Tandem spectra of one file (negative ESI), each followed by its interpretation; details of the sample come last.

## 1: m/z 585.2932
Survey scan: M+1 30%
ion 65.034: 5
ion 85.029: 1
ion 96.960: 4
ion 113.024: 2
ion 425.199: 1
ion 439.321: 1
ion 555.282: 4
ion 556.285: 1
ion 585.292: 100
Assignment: Neutral losses: CH2O to 555.282. Fragments with one fitting formula: 113.024 C5H5O3-, 85.029 C4H5O2-. Possible markers: 113.024 (hexuronic acid or hexose fragment). No confident formula. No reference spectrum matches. Elutes at 262 s. CE 30.

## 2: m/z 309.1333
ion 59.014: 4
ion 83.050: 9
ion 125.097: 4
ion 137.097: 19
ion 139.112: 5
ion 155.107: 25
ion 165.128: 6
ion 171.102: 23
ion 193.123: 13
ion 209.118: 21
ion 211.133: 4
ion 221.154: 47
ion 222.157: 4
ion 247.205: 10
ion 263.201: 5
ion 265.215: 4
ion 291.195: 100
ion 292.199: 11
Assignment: Best ion formula, uncertain: C16H21O6-. The spectrum may be mixed. Elutes at 262 s. CE 30.
Fragment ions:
  221.154 = C14H21O2- loss of C2O4
  211.133 = C12H19O3- loss of C4H2O3
  209.118 = C12H17O3-
  193.123 = C12H17O2-
  171.102 = C9H15O3-
  165.128 = C11H17O-
  155.107 = C9H15O2-
  139.112 = C9H15O-
  137.097 = C9H13O-
  125.097 = C8H13O-
  83.050 = C5H7O-
  59.014 = C2H3O2-

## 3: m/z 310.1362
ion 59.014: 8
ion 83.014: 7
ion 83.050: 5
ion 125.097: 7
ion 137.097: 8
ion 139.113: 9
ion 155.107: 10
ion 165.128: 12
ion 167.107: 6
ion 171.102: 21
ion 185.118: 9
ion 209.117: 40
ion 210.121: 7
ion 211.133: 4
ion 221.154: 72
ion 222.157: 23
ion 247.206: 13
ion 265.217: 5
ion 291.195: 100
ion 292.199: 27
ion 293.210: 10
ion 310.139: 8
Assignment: Fragments with one fitting formula: 171.102 C9H15O3-, 155.107 C9H15O2-, 125.097 C8H13O-, 83.050 C5H7O-, 83.014 C4H3O2-, 59.014 C2H3O2-. No confident formula. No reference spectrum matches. The spectrum may be mixed. Elutes at 264 s. CE 30.

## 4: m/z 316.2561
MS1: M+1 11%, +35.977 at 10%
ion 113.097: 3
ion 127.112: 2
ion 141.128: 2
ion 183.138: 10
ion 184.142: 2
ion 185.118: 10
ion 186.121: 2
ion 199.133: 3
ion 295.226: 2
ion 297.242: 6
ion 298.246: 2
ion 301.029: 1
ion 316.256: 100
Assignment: Ion C18H35O4-, likely [M-H]- of C18H36O4; structure open. What was isolated is the M+1 isotope of that ion. Elutes at 265 s. CE 30.

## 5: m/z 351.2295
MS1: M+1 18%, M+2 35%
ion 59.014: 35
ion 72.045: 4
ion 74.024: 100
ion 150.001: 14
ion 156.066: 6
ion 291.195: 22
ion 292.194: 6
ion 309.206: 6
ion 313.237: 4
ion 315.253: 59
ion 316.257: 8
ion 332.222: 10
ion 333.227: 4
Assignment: Best ion formula, uncertain: C18H36ClO4-. Another ion of the same compound would help confirm this. Elutes at 265 s. CE 30.

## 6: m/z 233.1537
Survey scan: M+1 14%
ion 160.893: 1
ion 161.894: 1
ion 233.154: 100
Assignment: Best ion formula, uncertain: C15H21O2-. This scan alone may not settle the call. Elutes at 265 s. CE 30.

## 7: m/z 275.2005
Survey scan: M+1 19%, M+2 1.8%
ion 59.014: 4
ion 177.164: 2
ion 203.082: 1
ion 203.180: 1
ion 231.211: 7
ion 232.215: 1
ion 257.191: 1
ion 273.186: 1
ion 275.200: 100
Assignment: Likely the lipid FA 18:4 (C18H28O2, [M-H]-). Elutes at 266 s. CE 30.
Fragment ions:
  275.200 = C18H27O2- precursor
  231.211 = C17H27- loss of CO2
  203.180 = C15H23- loss of C3H4O2
  177.164 = C13H21- loss of C5H6O2
  59.014 = C2H3O2-

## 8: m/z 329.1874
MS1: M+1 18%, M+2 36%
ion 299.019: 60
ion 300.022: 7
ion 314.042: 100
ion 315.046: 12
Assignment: Composition C18H30ClO3-; not identified further. Another ion of the same compound would help confirm this. Much of the strong signal is not assigned to this ion. Elutes at 266 s. CE 30.

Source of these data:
Organism: Medicago sativa (alfalfa silage)
Mass spectrometer: Thermo Orbitrap Exploris 120
Preparation in this study: Freeze-dried silage extracted with methanol:acetonitrile:water (2:2:1) with internal standards, sonicated. Kinetex C18 UPLC, Orbitrap Exploris 120, positive and negative ESI, data-dependent MS/MS.
Sample: material: alfalfa silage; treatment: Lactiplantibacillus plantarum BX62 inoculation; method: negative mode; factor: BX62 inoculation; sample source: BX62 Silage
Dataset: Silage-derived flavonoids reprogram rumen microbiota to improve milk fat synthesis via rumen-mammary gland axis
Accession: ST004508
